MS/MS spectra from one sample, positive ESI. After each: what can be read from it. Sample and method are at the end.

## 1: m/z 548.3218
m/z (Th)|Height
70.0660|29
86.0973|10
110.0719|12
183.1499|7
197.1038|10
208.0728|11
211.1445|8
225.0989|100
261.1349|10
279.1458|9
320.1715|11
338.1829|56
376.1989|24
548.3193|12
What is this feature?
Low-mass fragments fit 110.0719 C5H8N3+, 86.0973 C5H12N+. No confident formula. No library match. Retention time: 7.7 min.

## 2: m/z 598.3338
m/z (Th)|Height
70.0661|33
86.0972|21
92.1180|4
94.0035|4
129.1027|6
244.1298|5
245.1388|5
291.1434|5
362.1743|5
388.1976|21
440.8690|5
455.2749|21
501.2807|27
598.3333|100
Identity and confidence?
C28H45N7NaO6+; most likely C28H45N7O6 as [M+Na]+. No structure assigned. Likely class: Polypeptides. Retention time: 7.7 min.
Fragment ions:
  598.3333 precursor
  501.2807 C23H38N6NaO5+ loss of C5H7NO
  455.2749 C22H36N6NaO3+ loss of C6H9NO3
  388.1976 C17H27N5NaO4+
  362.1743 C21H25NNaO3+
  291.1434 C12H20N4NaO3+
  129.1027 C6H13N2O+
  94.0035 C3N3O+
  86.0972 C5H12N+
  70.0661 C4H8N+
Chance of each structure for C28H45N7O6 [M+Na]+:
  8% CC(C)CC(NC(=O)C1CCCN1C(=O)C(CC(C)C)NC(=O)C(N)Cc1cnc[nH]1)C(=O)N1CCCC1C(=O)O
  4% CCC(C)C(NC(=O)C1CCCN1C(=O)C(NC(=O)C(N)Cc1cnc[nH]1)C(C)CC)C(=O)N1CCCC1C(=O)O (in silico)
  88% not listed

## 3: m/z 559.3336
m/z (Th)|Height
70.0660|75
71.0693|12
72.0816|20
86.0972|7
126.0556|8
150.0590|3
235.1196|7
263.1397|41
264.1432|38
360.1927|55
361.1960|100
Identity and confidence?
Likely CC(C)C(N)C(=O)NC(C(=O)N1CCCC1C(=O)N1CCCC1C(=O)NC(Cc1ccccc1)C(=O)O)C(C)C or a close isomer (C29H43N5O6, [M+H]+). Likely class: Polypeptides. The selected precursor is its M+1 isotope peak. Retention time: 7.7 min.

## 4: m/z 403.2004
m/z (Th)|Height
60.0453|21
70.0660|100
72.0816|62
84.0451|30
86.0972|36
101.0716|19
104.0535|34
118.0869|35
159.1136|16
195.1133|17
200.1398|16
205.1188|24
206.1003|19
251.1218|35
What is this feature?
Low-mass fragments fit 159.1136 C7H15N2O2+, 118.0869 C5H12NO2+, 101.0716 C4H9N2O+, 86.0972 C5H12N+, 84.0451 C4H6NO+. No confident formula. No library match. Retention time: 7.7 min.

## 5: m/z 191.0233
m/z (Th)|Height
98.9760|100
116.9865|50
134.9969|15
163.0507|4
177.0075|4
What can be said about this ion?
Likely calcium adduct ion: CaC5H11O5+. Retention time: 7.7 min.

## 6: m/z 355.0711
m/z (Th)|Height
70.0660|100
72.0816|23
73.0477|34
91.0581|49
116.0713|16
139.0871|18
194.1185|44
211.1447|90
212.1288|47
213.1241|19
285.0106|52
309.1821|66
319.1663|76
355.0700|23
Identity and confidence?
Low-mass fragments fit 139.0871 C7H11N2O+, 116.0713 C5H10NO2+, 72.0816 C4H10N+. No confident formula. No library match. Retention time: 7.7 min.

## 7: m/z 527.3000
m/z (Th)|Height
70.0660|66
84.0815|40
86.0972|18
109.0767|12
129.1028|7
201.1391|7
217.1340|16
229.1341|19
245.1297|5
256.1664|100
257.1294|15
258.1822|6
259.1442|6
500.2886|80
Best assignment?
Neutral losses: HCN to 500.2886. Low-mass fragments fit 129.1028 C6H13N2O+, 109.0767 C6H9N2+, 86.0972 C5H12N+, 84.0815 C5H10N+. No confident formula. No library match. Retention time: 7.7 min.

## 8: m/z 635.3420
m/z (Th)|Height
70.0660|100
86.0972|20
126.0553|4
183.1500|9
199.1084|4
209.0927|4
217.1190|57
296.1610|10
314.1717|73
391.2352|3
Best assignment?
C30H47N6O9+; most likely C30H46N6O9 as [M+H]+. No structure assigned. Retention time: 7.6 min.
Fragment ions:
  314.1717 C14H24N3O5+
  296.1610 C14H22N3O4+
  217.1190 C9H17N2O4+
  183.1500 C10H19N2O+
  86.0972 C5H12N+
  70.0660 C4H8N+
Chance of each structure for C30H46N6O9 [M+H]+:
  12% CC(C)CC(NC(=O)C1CCCN1C(=O)C1CCC(=O)N1)C(=O)N1CCCC1C(=O)N1CCCC1C(=O)NC(C(=O)O)C(C)O (in silico)
  88% not listed

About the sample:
Source: Pseudomonas fluorescens
MS platform: Q Exactive
Preparation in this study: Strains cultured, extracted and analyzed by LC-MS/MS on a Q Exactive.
Sample: strain: FW300-N2E3
Title: Tiny Earth JGI strains Batch 1
